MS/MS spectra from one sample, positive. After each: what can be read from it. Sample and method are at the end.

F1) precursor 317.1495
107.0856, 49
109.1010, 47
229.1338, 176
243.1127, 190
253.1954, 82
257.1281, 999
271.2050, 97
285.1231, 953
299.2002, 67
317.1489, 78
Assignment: C17H21N2O4+; most likely C17H20N2O4 as [M+H]+. No structure assigned. Estimated probability 0.82. RT 4.1 min.
Peak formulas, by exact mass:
- 107.0856 C8H11+
- 109.1010 C8H13+
- 229.1338 C14H17N2O+
- 243.1127 C14H15N2O2+
- 257.1281 C15H17N2O2+
- 285.1231 C16H17N2O3+
- 317.1489 precursor

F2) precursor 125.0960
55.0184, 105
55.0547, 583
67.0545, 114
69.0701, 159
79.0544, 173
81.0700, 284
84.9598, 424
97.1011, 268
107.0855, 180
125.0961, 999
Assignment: C8H13O+; most likely C8H12O as [M+H]+. No structure assigned. Estimated probability 0.79. RT 4.2 min.
Peak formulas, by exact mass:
- 55.0184 C3H3O+
- 55.0547 C4H7+
- 67.0545 C5H7+
- 69.0701 C5H9+
- 79.0544 C6H7+
- 81.0700 C6H9+
- 97.1011 C7H13+
- 107.0855 C8H11+
- 125.0961 precursor

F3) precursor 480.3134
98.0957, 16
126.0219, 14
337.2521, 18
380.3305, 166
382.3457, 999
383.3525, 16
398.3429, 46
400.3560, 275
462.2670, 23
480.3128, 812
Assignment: Tentative composition C27H46NO4S+. The call may need more than this one scan. Estimated probability 0.53. RT 4.2 min.
Peak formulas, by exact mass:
- 380.3305 C27H42N+
- 382.3457 C27H44N+
- 400.3560 C27H46NO+
- 480.3128 precursor
Ranked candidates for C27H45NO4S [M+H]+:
- CSCCNC(=O)CCC(C)C1CCC2C3C(O)CC4CC(O)CCC4(C)C3CC(=O)C12C (in silico) (10%)
- not listed (90%)

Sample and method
Source given for the study: environmental samples
MS platform: Q Exactive
Preparation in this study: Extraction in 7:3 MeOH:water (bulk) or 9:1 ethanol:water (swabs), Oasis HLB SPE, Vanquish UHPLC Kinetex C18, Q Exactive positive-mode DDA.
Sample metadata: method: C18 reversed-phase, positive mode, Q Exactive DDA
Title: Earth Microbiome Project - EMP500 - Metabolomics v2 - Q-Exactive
